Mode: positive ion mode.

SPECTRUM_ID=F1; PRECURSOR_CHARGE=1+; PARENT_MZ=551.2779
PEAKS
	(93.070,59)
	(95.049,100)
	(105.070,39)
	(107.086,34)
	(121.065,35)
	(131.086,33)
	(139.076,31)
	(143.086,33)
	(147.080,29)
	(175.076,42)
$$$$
Low-mass fragments fit 147.080 C10H11O+, 143.086 C11H11+, 139.076 C8H11O2+, 131.086 C10H11+, 121.065 C8H9O+, 107.086 C8H11+, 105.070 C8H9+, 95.049 C6H7O+, 93.070 C7H9+. No formula scored well. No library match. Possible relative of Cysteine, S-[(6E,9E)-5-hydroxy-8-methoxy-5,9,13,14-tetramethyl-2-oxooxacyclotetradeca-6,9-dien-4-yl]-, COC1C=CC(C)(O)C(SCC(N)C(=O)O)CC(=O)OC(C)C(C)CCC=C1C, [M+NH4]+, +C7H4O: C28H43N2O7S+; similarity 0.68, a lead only. Retention 521 s.

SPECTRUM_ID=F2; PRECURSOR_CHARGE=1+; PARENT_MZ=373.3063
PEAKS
	(81.070,4)
	(95.086,4)
	(123.080,4)
	(140.107,23) C8H14NO+
	(141.091,4)
	(158.118,99) C8H16NO2+
	(176.128,40) C8H18NO3+ (C12H23NO lost)
	(310.238,17) C18H32NO3+ (C2H9NO lost)
	(328.249,100) C18H34NO4+ (C2H7N lost)
	(355.191,3)
$$$$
Tentative composition C20H41N2O4+. Retention 529 s.

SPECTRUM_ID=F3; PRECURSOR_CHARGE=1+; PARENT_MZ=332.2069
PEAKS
	(81.070,15) C6H9+
	(105.070,17) C8H9+
	(109.065,16) C7H9O+
	(139.039,21) C7H7O3+ (C9H23NO3 lost)
	(149.096,17) C10H13O+ (C6H17NO5 lost)
	(153.091,36) C9H13O2+ (C7H17NO4 lost)
	(191.107,24)
	(195.102,100)
	(246.149,53) C15H20NO2+ (CH10O4 lost)
	(314.212,55)
$$$$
Tentative composition C16H30NO6+. This scan alone may not settle the call. Retention 511 s.

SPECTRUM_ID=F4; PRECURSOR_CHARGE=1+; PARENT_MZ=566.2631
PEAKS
	(91.054,34) C7H7+
	(119.086,34) C9H11+
	(121.101,43) C9H13+
	(131.086,39) C10H11+
	(133.101,82) C10H13+
	(145.101,31) C11H13+
	(147.117,66) C11H15+
	(171.117,36) C13H15+
	(213.164,100) C16H21+
	(231.175,88) C16H23O+
$$$$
A weak lead: SQMG 16:4, C25H40O11S, [M+NH4]+. Retention 538 s.

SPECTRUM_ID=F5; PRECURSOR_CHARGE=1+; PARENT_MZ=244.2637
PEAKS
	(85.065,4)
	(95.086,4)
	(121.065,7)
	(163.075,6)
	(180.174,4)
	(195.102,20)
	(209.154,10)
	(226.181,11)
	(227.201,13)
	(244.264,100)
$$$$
Tentative composition C15H34NO+. The call may need more than this one scan. Retention 514 s.

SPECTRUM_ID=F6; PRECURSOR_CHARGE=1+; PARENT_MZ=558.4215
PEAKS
	(97.065,4) C6H9O+
	(99.044,4) C5H7O2+
	(99.081,5) C6H11O+
	(107.086,4) C8H11+
	(115.075,14) C6H11O2+
	(117.091,100) C6H13O2+
	(121.101,3)
	(175.133,45) C9H19O3+
	(233.175,14) C12H25O4+
	(541.398,4)
$$$$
Tentatively PPG (9), CC(O)COC(C)COC(C)COC(C)COC(C)COC(C)COC(C)COC(C)COC(C)CO (C27H56O10, [M+NH4]+). Class: Organooxygen compounds. Retention 497 s.
Ranked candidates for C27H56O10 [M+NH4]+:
  0.65 PPG (9), CC(O)COC(C)COC(C)COC(C)COC(C)COC(C)COC(C)COC(C)COC(C)CO
  0.35 none of these

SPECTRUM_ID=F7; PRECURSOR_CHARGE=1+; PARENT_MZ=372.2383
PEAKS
	(81.070,21) C6H9+
	(95.086,20) C7H11+
	(107.086,22) C8H11+
	(109.101,24) C8H13+
	(115.039,100) C5H7O3+
	(121.101,21) C9H13+
	(131.086,24) C10H11+
	(223.133,24) C13H19O3+ (C6H15NO3 lost)
	(331.152,50)
	(355.191,20)
$$$$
Tentative composition C19H34NO6+. Retention 544 s.

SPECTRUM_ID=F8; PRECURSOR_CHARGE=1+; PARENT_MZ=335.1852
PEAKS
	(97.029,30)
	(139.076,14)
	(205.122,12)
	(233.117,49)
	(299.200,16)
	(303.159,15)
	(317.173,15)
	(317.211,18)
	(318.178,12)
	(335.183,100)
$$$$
Mass differences fit CH4O to 303.159. Low-mass fragments fit 139.076 C8H11O2+, 97.029 C5H5O2+. No formula scored well. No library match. Retention 514 s.

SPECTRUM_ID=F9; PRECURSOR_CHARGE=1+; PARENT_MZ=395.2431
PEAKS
	(93.070,12) C7H9+
	(95.086,14) C7H11+
	(107.086,59) C8H11+
	(109.101,21) C8H13+
	(135.117,46) C10H15+
	(137.096,14) C9H13O+
	(153.128,29) C10H17O+
	(163.112,62) C11H15O+
	(181.122,88) C11H17O2+
	(199.133,100) C11H19O3+ (C11H16O3 lost)
$$$$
Ion C22H35O6+, likely [M+H]+ of C22H34O6; structure open. Retention 530 s.

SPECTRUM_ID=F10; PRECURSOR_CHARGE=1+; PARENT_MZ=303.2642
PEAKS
	(81.070,4)
	(107.086,3)
	(163.148,8) C12H19+ (C4H16N2O3 lost)
	(173.133,4)
	(180.175,9)
	(181.159,5)
	(208.170,6) C13H22NO+ (C3H13NO2 lost)
	(226.180,100) C13H24NO2+ (C3H11NO lost)
	(258.207,19) C14H28NO3+ (C2H7N lost)
	(259.191,11)
$$$$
Tentative composition C16H35N2O3+. Retention 537 s.

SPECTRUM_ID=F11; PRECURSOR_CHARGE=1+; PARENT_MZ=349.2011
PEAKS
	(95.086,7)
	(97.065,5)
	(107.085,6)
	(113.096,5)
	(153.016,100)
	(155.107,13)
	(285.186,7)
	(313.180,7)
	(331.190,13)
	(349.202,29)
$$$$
Ion C20H29O5+, likely [M+H]+ of C20H28O5; structure open. Much of the strong signal is not assigned to this ion. Retention 523 s.

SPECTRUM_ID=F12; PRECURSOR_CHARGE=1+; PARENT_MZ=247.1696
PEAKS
	(105.070,38) C8H9+ (C8H14O2 lost)
	(109.065,68) C7H9O+ (C9H14O lost)
	(124.087,100)
	(169.101,58) C13H13+ (C3H10O2 lost)
	(187.148,60) C14H19+ (C2H4O2 lost)
	(205.159,65) C14H21O+ (C2H2O lost)
	(211.112,90)
	(229.123,48)
	(229.159,40) C16H21O+ (H2O lost)
	(247.169,80) precursor
$$$$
Composition C16H23O2+; not identified further. Retention 509 s.

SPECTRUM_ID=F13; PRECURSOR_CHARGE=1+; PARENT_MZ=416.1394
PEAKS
	(81.070,30) C6H9+
	(114.092,47) C6H12NO+
	(145.134,41)
	(191.062,28) C12H12Cl+
	(211.112,28) C15H15O+
	(219.057,100) C13H12ClO+ (C7H16ClNO3 lost)
	(251.143,59) C18H19O+ (C2H9Cl2NO3 lost)
	(287.120,33) C18H20ClO+ (C2H8ClNO3 lost)
	(304.147,58) C18H23ClNO+ (C2H5ClO3 lost)
	(362.152,40) C20H25ClNO3+ (H3ClO lost)
$$$$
Tentative composition C20H28Cl2NO4+. Retention 521 s.

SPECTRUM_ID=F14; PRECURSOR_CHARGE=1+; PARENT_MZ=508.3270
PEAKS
	(81.070,4) C6H9+
	(86.097,4) C5H12N+
	(95.086,4) C7H11+
	(99.044,12) C5H7O2+
	(104.107,100) C5H14NO+
	(107.086,4)
	(119.086,3)
	(132.102,25) C6H14NO2+
	(178.108,4)
	(508.328,85) precursor
$$$$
[M+H]+ of C28H45NO7; a weak lead is CCC=CCC=CCC=CCC=CCC=CCC(=O)OCC(O)COC(OCC[N+](C)(C)C)C(=O)[O-] or something close to it. Retention 545 s.
Ranked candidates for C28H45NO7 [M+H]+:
  0.66 CCC=CCC=CCC=CCC=CCC=CCC(=O)OCC(O)COC(OCC[N+](C)(C)C)C(=O)[O-]
  0.34 none of these

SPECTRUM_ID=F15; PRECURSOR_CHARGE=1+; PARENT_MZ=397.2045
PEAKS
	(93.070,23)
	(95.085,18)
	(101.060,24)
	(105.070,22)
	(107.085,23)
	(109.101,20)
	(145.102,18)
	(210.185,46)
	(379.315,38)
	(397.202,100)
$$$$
Low-mass fragments fit 145.102 C11H13+, 109.101 C8H13+, 107.085 C8H11+, 105.070 C8H9+, 101.060 C5H9O2+, 95.085 C7H11+, 93.070 C7H9+. No formula scored well. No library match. Retention 529 s.

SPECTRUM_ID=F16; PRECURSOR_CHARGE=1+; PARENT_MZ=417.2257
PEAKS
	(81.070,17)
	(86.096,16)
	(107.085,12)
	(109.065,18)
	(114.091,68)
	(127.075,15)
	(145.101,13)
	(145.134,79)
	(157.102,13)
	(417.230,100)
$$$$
Low-mass fragments fit 145.134 C7H17N2O+, 145.101 C11H13+, 127.075 C7H11O2+, 114.091 C6H12NO+, 109.065 C7H9O+, 107.085 C8H11+, 86.096 C5H12N+, 81.070 C6H9+. No formula scored well. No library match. Retention 523 s.

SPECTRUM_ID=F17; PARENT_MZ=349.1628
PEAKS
	(153.016,100) C5H6NaO4+ (C12H20O2 lost)
	(193.086,22) C11H13O3+ (C6H13NaO3 lost)
	(203.107,18) C13H15O2+ (C4H11NaO4 lost)
	(219.102,26) C13H15O3+ (C4H11NaO3 lost)
	(257.154,43) C17H21O2+ (H5NaO4 lost)
	(275.164,25) C17H23O3+ (H3NaO3 lost)
	(285.185,30)
	(313.180,30)
	(331.190,50)
	(349.162,47) precursor
$$$$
Ion C17H26NaO6+, likely [M+Na]+ of C17H26O6; structure open. Retention 525 s.

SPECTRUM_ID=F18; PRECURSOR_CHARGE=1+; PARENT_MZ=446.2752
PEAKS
	(181.050,9) C9H9O4+
	(191.107,6) C12H15O2+
	(209.117,39) C12H17O3+
	(219.102,3)
	(237.112,100) C13H17O4+
	(265.180,3)
	(293.175,45)
	(355.176,9)
	(411.238,64) C22H35O7+ (H2O + NH3 lost)
	(429.250,5) C22H37O8+ (NH3 lost)
$$$$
Ion C22H40NO8+, likely [M+NH4]+ of C22H36O8; structure open. Retention 485 s.

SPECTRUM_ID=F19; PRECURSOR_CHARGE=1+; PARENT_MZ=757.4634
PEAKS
	(79.055,1) C6H7+
	(95.050,1) C6H7O+
	(112.112,2) C7H14N+
	(248.202,4) C16H26NO+
	(308.225,1)
	(661.421,4) C40H57N2O6+ (C2H8O4 lost)
	(679.430,12) C37H61NO10+•
	(697.442,29) C40H61N2O8+ (C2H4O2 lost)
	(739.453,11) C42H63N2O9+ (H2O lost)
	(757.465,100) precursor
$$$$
Ion C42H65N2O10+, likely [M+H]+ of C42H64N2O10; structure open. Retention 533 s.
Ranked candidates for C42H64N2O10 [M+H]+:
  0.05 CNCCNCC1(O)C2OC(=O)C=C2C2C(CC3(O)C2(C)CCC2C3(O)CC3CC(C(C)C4CCCC4)CCC4C(O)CCC2(C=O)C34OC(C)=O)C1O (in silico)
  0.03 CNCCNCC1(O)C2OC(=O)C=C2C2C(CC3(OC(C)=O)C2(C)CCC2C3(O)CC3CC(C(C)C4CCCC4)CCC4C(O)CCC2(C=O)C34O)C1O (in silico)
  0.03 CNCCNCC1(O)C2OC(=O)C=C2C2C(CC3(O)C2(C)CCC2C3(O)CC3CC(C(C)C4CCCC4)CCC4C(OC(C)=O)CCC2(C=O)C34O)C1O (in silico)
  0.89 none of these

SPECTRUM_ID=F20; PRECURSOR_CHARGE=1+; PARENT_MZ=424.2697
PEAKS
	(107.086,22) C8H11+
	(149.096,17) C10H13O+
	(219.066,36) C12H11O4+
	(221.154,21) C14H21O2+
	(329.175,18) C20H25O4+ (C3H13NO2 lost)
	(343.190,18) C21H27O4+ (C2H11NO2 lost)
	(347.185,100) C20H27O5+ (C3H11NO lost)
	(361.201,19) C21H29O5+ (C2H9NO lost)
	(389.196,38)
	(407.206,16)
$$$$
Ion C23H38NO6+, likely [M+NH4]+ of C23H34O6; structure open. Retention 509 s.

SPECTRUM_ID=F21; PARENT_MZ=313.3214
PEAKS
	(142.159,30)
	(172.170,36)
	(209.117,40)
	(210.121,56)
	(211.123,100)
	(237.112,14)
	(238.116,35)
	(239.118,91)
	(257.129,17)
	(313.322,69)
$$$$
Ion C19H41N2O+, likely [M+H]+ of C19H40N2O; structure open. Much of the strong signal is not assigned to this ion. Retention 547 s.

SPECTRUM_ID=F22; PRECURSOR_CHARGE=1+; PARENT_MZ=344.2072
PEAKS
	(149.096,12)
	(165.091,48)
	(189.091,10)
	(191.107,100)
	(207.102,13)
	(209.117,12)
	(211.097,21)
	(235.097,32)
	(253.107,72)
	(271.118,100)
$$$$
Ion C17H30NO6+, likely [M+NH4]+ of C17H26O6; structure open. Much of the strong signal is not assigned to this ion. Retention 542 s.

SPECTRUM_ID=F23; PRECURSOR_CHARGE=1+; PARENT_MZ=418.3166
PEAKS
	(81.070,11) C6H9+
	(95.086,13) C7H11+
	(97.065,11) C6H9O+
	(99.044,10) C5H7O2+
	(107.086,12) C8H11+
	(109.101,9) C8H13+
	(119.086,10) C9H11+
	(383.185,12)
	(401.194,10)
	(418.316,100) precursor
$$$$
Tentative composition C22H44NO6+. This scan alone may not settle the call. Retention 534 s.

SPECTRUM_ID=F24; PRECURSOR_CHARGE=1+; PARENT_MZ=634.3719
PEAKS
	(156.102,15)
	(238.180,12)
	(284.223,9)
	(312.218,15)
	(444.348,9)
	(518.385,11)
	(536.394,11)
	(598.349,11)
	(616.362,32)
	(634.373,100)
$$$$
Mass differences fit H2O to 616.362, H3PO4 to 536.394. Low-mass fragments fit 156.102 C8H14NO2+. No formula scored well. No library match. Retention 498 s.

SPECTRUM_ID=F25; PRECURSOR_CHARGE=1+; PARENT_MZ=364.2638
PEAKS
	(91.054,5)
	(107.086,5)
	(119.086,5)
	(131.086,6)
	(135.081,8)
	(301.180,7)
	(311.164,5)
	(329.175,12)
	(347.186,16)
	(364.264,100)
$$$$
Low-mass fragments fit 135.081 C9H11O+, 131.086 C10H11+, 119.086 C9H11+, 107.086 C8H11+, 91.054 C7H7+. No formula scored well. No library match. Retention 507 s.

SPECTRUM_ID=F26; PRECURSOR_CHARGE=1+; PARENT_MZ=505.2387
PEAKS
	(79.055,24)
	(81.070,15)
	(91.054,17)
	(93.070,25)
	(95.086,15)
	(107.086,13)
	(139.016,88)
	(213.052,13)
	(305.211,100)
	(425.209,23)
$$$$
Low-mass fragments fit 107.086 C8H11+, 95.086 C7H11+, 93.070 C7H9+, 91.054 C7H7+, 81.070 C6H9+, 79.055 C6H7+. No formula scored well. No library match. Retention 515 s.

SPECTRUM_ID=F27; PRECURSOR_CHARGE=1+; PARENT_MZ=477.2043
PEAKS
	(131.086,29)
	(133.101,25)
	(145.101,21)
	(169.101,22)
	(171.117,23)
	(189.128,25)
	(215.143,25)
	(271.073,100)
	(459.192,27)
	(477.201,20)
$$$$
Tentative formulas, best first: C25H34O7P+ (score 0.88, explains 94%). Top candidate: [M+H]+ of C25H33O7P. Under C25H34O7P+: fragment formulas: 271.073 C12H16O5P+, 215.143 C15H19O+, 189.128 C13H17O+, 171.117 C13H15+, 169.101 C13H13+, 145.101 C11H13+, 133.101 C10H13+, 131.086 C10H11+. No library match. Retention 526 s.

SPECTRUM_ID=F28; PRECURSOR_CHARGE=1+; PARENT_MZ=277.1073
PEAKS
	(85.065,41) C5H9O+ (C10H8O4 lost)
	(137.060,59) C8H9O2+ (C7H8O3 lost)
	(171.138,100)
	(189.091,34) C12H13O2+ (C3H4O3 lost)
	(191.034,40) C10H7O4+ (C5H10O lost)
	(193.050,51) C10H9O4+ (C5H8O lost)
	(205.050,79) C11H9O4+ (C4H8O lost)
	(217.086,85) C13H13O3+ (C2H4O2 lost)
	(259.170,50)
	(277.107,53) precursor
$$$$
Composition C15H17O5+; not identified further. Retention 525 s.

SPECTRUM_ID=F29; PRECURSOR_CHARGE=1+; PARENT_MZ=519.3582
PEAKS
	(214.159,17) C15H20N+
	(229.183,11) C16H23N+•
	(256.206,8) C18H26N+
	(324.268,3)
	(475.369,100) C32H47N2O+ (CO2 lost)
	(519.359,58) precursor
$$$$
Ion C33H47N2O3+, likely [M+H]+ of C33H46N2O3; structure open. Retention 491 s.

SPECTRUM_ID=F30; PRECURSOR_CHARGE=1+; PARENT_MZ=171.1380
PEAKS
	(79.054,8) C6H7+ (C4H12O2 lost)
	(83.049,16) C5H7O+ (C5H12O lost)
	(93.070,11) C7H9+ (C3H10O2 lost)
	(95.086,6) C7H11+ (C3H8O2 lost)
	(97.065,11) C6H9O+ (C4H10O lost)
	(99.081,43) C6H11O+ (C4H8O lost)
	(100.112,70)
	(139.112,45) C9H15O+ (CH4O lost)
	(142.147,12)
	(171.138,100) precursor
$$$$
Ion C10H19O2+, likely [M+H]+ of C10H18O2; structure open. Retention 541 s.

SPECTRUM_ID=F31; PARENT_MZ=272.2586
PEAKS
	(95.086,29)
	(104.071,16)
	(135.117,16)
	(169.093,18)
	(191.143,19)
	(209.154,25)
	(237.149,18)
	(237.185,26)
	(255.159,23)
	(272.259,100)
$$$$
Tentative composition C16H34NO2+. Retention 526 s.

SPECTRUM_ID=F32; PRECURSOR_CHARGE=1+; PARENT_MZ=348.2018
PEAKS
	(93.070,8) C7H9+
	(107.086,6) C8H11+
	(109.065,7) C7H9O+
	(113.060,100) C6H9O2+
	(135.080,7) C9H11O+
	(285.185,10)
	(295.168,9)
	(313.180,23)
	(331.154,12)
	(331.191,29)
$$$$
[M+NH4]+ of C16H26O7; a weak lead is Tetraethylene glycol dimethacrylate, C=C(C)C(=O)OCCOCCOCCOCCOC(=O)C(=C)C or something close to it. Retention 515 s.
Ranked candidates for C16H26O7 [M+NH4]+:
  0.34 Tetraethylene glycol dimethacrylate, C=C(C)C(=O)OCCOCCOCCOCCOC(=O)C(=C)C
  0.04 CC=CC(=O)OCCOCCOCCOCCOC(=O)C=CC
  0.62 none of these

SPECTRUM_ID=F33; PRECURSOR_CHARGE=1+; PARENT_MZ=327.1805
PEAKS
	(127.076,2)
	(179.107,4)
	(197.154,4)
	(207.102,100) C12H15O3+ (C5H12O3 lost)
	(235.097,36)
	(253.107,28) C13H17O5+ (C4H10O lost)
	(278.110,3)
$$$$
Ion C17H27O6+, likely [M+H]+ of C17H26O6; structure open. Retention 524 s.

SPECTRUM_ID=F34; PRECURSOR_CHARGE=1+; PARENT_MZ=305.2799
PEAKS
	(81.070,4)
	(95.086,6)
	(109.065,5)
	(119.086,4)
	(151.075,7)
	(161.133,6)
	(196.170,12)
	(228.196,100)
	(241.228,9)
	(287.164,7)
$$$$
Low-mass fragments fit 95.086 C7H11+. Tentative formulas, best first: C16H37N2O3+ (score 0.20, explains 67%). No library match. Retention 505 s.

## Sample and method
Source given for the study: Ocean Environmental Samples
Instrument: Q Exactive
Study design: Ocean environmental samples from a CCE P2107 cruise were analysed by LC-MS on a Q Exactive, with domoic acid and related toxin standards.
Sample metadata: method: Q Exactive; setting: ocean, CCE P2107 cruise
Study: 220420 CCEP2107JA EnvMetabOrbi
Keywords: Ocean
Accession: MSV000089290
